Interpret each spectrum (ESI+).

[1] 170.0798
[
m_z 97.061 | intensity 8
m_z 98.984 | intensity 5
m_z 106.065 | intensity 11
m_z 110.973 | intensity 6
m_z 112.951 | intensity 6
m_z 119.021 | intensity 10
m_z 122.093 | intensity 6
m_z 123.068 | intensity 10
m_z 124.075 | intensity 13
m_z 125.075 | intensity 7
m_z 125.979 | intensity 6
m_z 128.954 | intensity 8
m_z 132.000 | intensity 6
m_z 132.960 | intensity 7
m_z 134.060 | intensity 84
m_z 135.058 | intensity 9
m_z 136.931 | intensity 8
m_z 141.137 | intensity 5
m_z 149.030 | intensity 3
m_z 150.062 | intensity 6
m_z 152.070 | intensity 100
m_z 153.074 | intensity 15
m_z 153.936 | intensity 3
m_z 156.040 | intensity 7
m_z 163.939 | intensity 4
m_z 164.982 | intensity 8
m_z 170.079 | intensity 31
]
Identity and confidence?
Tentatively pyridoxine, Cc1ncc(CO)c(CO)c1O (C8H11NO3, [M+H]+). This scan alone may not settle the call. RT 0.4 min.
Possible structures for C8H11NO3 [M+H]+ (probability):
  pyridoxine, Cc1ncc(CO)c(CO)c1O, p=0.66
  5,6-bis(hydroxymethyl)-2-methylpyridin-3-ol, Cc1nc(CO)c(CO)cc1O, p=0.06
  3,5-bis(hydroxymethyl)-6-methyl-1H-pyridin-2-one, Cc1[nH]c(=O)c(CO)cc1CO, p=0.05
  none of these, p=0.23
Peak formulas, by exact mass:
  106.065: C7H8N+
  124.075: C7H10NO+
  134.060: C8H8NO+
  152.070: C8H10NO2+

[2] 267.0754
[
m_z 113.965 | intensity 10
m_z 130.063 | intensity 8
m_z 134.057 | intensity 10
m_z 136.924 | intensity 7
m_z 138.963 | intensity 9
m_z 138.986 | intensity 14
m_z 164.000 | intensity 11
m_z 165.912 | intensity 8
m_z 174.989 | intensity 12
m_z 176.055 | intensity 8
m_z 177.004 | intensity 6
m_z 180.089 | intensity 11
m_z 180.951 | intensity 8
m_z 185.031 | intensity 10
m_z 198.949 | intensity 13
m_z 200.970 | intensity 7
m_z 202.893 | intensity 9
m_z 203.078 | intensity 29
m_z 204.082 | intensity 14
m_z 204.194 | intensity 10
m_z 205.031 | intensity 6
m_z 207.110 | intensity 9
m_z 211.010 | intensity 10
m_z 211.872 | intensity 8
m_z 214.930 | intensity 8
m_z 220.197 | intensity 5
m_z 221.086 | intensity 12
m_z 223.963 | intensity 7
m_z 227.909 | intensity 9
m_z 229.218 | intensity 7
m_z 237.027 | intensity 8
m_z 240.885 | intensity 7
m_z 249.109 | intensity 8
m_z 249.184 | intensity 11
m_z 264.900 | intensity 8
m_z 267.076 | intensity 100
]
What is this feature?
Tentative composition C10H16N2NaO3S+. This scan alone may not settle the call. RT 0.7 min.

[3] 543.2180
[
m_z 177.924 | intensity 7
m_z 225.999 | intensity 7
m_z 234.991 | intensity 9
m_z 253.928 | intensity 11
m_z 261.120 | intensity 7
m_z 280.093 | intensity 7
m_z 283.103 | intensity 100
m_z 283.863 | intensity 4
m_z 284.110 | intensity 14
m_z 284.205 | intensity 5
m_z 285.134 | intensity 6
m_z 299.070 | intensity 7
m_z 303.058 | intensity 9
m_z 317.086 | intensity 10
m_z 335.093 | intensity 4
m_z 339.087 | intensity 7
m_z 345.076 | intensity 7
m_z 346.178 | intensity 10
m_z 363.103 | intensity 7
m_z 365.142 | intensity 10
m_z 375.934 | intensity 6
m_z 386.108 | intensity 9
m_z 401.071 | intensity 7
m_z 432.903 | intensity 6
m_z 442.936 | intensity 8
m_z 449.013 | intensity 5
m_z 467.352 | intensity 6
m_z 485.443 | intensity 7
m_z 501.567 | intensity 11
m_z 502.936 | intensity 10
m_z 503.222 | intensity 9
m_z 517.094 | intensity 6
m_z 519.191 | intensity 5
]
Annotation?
The ion is C28H32N4NaO6+. This scan alone may not settle the call. RT 1.9 min.
Peak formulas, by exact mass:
  386.108: C20H17N3NaO4+
  401.071: C20H14N2NaO6+

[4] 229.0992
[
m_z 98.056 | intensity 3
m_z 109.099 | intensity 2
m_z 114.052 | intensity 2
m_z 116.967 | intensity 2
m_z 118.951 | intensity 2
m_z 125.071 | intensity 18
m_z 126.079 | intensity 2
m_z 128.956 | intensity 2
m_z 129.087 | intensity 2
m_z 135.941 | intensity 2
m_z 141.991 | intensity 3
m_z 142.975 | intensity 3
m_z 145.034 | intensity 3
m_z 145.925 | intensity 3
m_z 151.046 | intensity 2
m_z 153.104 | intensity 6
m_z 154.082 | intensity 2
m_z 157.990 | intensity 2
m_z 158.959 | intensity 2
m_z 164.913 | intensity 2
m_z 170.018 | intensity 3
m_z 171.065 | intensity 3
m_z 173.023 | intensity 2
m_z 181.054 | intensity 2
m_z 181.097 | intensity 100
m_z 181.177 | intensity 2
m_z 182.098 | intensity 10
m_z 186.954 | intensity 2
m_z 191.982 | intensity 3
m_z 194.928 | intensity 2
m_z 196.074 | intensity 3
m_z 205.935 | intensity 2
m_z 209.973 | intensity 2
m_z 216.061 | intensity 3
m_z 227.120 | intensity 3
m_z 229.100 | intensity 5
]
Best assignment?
[M+H]+ of C10H16N2O2S; a weak lead is cyclo(methionylpropyl), CSCCC1NC(=O)C2CCCN2C1=O or something close to it. This scan alone may not settle the call. RT 2.6 min.
Possible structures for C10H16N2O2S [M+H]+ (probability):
  cyclo(methionylpropyl), CSCCC1NC(=O)C2CCCN2C1=O, p=0.54
  none of these, p=0.46
Peak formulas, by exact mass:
  125.071: C6H9N2O+
  153.104: C8H13N2O+
  181.097: C9H13N2O2+
  229.100: C10H17N2O2S+ (precursor)

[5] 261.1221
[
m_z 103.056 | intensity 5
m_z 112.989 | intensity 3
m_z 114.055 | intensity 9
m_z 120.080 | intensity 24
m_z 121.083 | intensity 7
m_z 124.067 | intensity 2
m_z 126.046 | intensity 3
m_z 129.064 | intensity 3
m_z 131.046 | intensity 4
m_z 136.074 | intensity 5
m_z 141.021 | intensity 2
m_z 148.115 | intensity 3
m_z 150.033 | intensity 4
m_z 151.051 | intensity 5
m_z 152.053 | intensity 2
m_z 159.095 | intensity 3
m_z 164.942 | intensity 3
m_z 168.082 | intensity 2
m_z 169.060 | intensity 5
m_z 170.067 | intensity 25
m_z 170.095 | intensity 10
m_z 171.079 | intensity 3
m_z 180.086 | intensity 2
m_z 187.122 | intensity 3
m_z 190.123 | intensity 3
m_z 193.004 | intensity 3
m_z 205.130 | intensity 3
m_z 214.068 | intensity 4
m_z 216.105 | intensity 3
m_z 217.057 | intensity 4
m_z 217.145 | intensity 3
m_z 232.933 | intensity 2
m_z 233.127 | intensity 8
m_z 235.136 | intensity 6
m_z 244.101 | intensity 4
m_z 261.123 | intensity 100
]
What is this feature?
Tentative composition C14H17N2O3+. RT 3.0 min.
Possible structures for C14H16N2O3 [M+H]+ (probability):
  cyclo(Phe-4-Hyp), O=C1C(Cc2ccccc2)N=C(O)C2CC(O)CN12, p=0.20
  cyclo(-L-Phe-D-6-Hyp), O=C1C(Cc2ccccc2)N=C(O)C2(O)CCCN12, p=0.03
  none of these, p=0.77
Peak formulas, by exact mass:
  103.056: C8H7+
  114.055: C5H8NO2+
  120.080: C8H10N+
  129.064: C5H9N2O2+
  131.046: C4H7N2O3+
  136.074: C8H10NO+
  151.051: C7H7N2O2+
  168.082: C12H10N+
  169.060: C7H9N2O3+
  170.095: C12H12N+
  171.079: C12H11O+
  187.122: C12H15N2+
  190.123: C12H16NO+
  233.127: C13H17N2O2+
  261.123: C14H17N2O3+ (precursor)

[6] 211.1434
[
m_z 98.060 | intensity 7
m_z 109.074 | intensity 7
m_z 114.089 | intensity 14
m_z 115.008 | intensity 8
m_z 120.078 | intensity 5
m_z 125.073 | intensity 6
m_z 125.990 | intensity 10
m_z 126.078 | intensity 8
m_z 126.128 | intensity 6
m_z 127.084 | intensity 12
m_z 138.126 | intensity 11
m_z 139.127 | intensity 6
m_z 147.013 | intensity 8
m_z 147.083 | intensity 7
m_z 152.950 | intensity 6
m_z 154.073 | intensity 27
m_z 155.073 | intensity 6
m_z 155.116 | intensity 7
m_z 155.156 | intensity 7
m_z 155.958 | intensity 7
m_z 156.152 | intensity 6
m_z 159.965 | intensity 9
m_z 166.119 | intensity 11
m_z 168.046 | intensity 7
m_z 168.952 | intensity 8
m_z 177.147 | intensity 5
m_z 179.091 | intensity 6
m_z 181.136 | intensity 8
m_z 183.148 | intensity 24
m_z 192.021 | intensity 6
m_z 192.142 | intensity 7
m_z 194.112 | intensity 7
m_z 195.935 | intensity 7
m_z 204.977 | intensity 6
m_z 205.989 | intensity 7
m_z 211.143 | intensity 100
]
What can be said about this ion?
[M+H]+ of C11H18N2O2; a weak lead is Cyclo(proline-leucine), CC(C)CC1NC(=O)C2CCCN2C1=O or something close to it. RT 3.1 min.

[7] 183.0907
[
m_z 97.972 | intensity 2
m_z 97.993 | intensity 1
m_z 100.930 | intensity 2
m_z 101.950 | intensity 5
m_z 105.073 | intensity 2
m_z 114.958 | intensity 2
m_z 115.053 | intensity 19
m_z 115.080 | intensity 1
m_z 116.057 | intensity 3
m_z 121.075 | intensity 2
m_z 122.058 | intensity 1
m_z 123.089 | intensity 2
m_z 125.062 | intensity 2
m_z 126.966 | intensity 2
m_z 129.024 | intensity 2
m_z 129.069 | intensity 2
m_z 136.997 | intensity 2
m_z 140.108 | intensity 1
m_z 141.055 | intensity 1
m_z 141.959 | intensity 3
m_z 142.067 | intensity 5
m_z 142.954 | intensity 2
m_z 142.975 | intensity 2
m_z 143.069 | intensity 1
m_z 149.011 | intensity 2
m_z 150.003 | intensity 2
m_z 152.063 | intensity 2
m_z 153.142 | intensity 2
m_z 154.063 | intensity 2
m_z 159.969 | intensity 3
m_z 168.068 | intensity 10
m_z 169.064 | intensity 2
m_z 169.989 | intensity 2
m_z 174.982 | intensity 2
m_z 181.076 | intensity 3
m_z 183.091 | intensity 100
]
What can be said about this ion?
Tentative composition C12H11N2+. RT 3.4 min.

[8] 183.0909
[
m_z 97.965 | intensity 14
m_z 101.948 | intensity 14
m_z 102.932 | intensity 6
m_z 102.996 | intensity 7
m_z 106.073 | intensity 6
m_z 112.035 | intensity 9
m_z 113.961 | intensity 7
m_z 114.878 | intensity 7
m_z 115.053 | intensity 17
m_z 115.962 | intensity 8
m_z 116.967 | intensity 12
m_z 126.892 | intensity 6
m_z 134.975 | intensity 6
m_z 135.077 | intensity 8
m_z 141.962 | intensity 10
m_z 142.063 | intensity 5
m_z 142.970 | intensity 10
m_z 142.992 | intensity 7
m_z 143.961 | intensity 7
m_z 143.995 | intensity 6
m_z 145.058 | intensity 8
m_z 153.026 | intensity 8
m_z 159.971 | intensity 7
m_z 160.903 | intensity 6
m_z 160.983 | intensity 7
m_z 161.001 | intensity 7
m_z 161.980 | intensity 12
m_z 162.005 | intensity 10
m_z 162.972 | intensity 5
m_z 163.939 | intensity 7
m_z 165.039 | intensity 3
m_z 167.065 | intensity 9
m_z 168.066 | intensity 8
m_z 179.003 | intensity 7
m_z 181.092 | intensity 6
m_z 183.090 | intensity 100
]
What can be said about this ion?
The ion is C12H11N2+. This scan alone may not settle the call. RT 3.4 min.

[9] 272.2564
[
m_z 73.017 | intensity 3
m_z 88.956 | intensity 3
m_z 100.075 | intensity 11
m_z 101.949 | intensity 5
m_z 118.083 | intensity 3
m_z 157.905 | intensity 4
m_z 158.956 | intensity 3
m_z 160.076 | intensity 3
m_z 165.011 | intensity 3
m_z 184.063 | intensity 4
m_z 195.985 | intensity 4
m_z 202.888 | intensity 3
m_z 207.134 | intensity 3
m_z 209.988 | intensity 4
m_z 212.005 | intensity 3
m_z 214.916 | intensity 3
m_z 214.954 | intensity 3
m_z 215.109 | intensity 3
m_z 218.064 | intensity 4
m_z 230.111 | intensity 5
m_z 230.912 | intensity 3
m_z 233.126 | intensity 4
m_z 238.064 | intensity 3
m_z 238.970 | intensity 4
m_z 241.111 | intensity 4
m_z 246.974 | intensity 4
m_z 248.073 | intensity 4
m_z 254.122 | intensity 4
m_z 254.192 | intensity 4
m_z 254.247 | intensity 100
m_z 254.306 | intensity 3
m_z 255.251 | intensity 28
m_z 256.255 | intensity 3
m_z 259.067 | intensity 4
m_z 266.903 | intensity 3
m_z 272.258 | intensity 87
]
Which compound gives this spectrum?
Likely formula C16H33NO2 ([M+H]+, ion C16H34NO2+). This scan alone may not settle the call. RT 7.2 min.
Peak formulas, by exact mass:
  100.075: C5H10NO+
  254.247: C16H32NO+
  272.258: C16H34NO2+ (precursor)

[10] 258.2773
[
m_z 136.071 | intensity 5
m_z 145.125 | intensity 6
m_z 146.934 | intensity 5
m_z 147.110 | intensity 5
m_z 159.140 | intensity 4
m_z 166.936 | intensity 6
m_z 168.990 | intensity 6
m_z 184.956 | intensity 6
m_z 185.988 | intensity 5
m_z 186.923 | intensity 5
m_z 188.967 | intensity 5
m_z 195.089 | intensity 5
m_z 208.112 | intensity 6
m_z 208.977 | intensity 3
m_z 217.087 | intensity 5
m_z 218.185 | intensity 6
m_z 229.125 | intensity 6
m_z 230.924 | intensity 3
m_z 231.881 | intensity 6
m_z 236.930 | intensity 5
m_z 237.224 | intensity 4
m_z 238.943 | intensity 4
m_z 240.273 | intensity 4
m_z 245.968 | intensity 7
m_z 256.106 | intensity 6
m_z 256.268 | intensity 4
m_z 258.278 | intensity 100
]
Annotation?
Tentative composition C16H36NO+. This scan alone may not settle the call. RT 8.1 min.

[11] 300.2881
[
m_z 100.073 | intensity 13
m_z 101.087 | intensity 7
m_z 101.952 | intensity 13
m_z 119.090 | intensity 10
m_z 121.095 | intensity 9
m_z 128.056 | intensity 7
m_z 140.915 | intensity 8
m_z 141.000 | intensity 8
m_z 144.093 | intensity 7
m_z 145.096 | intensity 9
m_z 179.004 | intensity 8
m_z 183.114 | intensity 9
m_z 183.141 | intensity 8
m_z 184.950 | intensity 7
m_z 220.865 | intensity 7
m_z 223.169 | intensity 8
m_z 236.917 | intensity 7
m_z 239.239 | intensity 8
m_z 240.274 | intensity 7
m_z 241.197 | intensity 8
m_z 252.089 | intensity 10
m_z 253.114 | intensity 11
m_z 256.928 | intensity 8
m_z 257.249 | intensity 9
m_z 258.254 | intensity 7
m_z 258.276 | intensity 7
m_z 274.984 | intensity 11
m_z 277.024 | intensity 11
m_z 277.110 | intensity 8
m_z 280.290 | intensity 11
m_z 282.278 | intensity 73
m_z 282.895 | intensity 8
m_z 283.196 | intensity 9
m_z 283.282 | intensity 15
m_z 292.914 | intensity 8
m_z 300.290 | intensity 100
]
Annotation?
Tentative composition C18H38NO2+. RT 8.3 min.

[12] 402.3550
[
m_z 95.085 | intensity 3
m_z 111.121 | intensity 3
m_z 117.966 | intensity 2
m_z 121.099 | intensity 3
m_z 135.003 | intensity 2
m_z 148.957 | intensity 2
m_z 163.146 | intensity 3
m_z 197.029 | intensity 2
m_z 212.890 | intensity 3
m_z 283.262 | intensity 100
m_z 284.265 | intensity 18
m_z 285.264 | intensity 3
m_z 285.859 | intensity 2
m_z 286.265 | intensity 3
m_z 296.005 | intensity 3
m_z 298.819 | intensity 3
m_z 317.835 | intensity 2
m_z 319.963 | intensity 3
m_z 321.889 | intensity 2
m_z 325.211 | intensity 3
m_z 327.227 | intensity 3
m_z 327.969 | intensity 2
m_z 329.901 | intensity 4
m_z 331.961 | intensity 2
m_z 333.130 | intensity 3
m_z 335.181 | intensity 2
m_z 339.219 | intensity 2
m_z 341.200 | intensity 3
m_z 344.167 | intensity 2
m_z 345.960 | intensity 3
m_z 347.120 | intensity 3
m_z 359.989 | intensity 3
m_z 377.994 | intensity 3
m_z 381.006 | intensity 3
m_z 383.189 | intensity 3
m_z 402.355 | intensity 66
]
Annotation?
[M]+ of C23H48NO4; a weak lead is 2-hexadecanoyloxyethyl-bis(2-hydroxyethyl)-methylazanium, CCCCCCCCCCCCCCCC(=O)OCC[N+](C)(CCO)CCO or something close to it. This scan alone may not settle the call. RT 9.5 min.
Possible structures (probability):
  2-hexadecanoyloxyethyl-bis(2-hydroxyethyl)-methylazanium, CCCCCCCCCCCCCCCC(=O)OCC[N+](C)(CCO)CCO as [M]+, p=0.64
  2-[2-[2-(methylamino)ethoxy]ethoxy]ethyl hexadecanoate, CCCCCCCCCCCCCCCC(=O)OCCOCCOCCNC as [M+H]+, p=0.03
  none of these, p=0.33
Peak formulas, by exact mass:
  283.262: C18H35O2+
  402.355: C23H48NO4+ (precursor)

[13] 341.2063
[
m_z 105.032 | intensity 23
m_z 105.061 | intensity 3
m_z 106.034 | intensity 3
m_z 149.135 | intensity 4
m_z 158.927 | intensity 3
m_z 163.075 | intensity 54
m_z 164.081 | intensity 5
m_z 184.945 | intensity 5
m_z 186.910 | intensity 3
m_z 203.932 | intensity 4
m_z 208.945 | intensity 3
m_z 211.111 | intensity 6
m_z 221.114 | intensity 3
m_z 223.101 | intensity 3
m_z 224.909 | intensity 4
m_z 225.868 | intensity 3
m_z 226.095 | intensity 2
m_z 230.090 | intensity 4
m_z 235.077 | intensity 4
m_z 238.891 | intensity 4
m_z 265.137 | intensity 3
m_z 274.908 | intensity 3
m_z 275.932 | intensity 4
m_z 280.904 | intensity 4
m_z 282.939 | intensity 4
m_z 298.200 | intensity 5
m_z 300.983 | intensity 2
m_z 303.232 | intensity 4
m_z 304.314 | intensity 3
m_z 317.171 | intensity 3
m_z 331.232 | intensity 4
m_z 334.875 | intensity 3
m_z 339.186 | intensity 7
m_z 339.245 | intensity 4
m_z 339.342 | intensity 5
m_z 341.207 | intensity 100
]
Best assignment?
Tentative composition C20H30NaO3+. Another ion of the same compound would help confirm this. RT 9.7 min.
Peak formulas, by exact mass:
  163.075: C10H11O2+
  211.111: C13H16NaO+
  221.114: C11H18NaO3+
  341.207: C20H30NaO3+ (precursor)

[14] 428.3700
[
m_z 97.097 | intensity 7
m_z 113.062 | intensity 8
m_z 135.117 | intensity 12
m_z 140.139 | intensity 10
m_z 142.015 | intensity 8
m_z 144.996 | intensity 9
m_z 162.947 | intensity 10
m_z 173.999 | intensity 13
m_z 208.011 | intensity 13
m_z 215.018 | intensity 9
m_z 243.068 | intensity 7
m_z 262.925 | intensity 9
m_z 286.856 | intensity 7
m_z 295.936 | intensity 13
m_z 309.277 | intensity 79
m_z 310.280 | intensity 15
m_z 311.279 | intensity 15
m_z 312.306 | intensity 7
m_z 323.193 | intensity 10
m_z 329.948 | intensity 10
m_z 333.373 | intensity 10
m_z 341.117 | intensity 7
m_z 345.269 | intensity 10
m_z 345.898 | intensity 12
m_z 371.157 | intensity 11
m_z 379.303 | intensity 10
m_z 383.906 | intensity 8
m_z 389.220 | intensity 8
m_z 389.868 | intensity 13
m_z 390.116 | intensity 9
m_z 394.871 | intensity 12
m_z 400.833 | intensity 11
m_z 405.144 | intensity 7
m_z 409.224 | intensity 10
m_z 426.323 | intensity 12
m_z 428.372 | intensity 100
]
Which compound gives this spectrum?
Tentative composition C25H50NO4+. This scan alone may not settle the call. RT 9.7 min.

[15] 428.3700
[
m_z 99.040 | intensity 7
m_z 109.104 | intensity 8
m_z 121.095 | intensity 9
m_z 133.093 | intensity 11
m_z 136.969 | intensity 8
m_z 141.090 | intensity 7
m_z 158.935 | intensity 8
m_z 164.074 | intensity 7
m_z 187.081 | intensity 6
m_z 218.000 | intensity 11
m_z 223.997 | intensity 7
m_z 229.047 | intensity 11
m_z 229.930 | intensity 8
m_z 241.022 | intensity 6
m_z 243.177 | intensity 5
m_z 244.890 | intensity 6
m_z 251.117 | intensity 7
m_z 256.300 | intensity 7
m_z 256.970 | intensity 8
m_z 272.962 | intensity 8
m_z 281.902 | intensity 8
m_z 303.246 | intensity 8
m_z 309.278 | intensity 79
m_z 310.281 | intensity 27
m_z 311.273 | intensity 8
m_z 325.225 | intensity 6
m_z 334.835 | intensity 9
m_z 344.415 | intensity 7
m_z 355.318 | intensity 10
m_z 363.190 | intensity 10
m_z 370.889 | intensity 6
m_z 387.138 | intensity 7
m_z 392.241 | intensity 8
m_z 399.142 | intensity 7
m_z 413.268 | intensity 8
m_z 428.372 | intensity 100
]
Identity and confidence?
Tentative composition C25H50NO4+. This scan alone may not settle the call. RT 9.8 min.

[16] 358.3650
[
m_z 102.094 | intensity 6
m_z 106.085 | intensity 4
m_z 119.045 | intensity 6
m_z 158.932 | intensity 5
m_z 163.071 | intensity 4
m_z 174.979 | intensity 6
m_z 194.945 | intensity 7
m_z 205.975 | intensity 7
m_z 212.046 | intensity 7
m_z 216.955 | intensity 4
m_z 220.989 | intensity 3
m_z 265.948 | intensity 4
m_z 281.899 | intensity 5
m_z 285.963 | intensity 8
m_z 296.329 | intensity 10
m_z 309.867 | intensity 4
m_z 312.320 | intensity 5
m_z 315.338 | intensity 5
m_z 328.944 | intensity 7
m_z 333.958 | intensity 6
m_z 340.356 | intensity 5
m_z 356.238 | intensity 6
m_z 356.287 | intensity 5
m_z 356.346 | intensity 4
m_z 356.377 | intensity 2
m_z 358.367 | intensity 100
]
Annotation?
Tentative composition C22H48NO2+. This scan alone may not settle the call. RT 10.0 min.

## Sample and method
Sample origin: Actinomyces bovis
MS platform: maXis
Material: biofilm extract
Project: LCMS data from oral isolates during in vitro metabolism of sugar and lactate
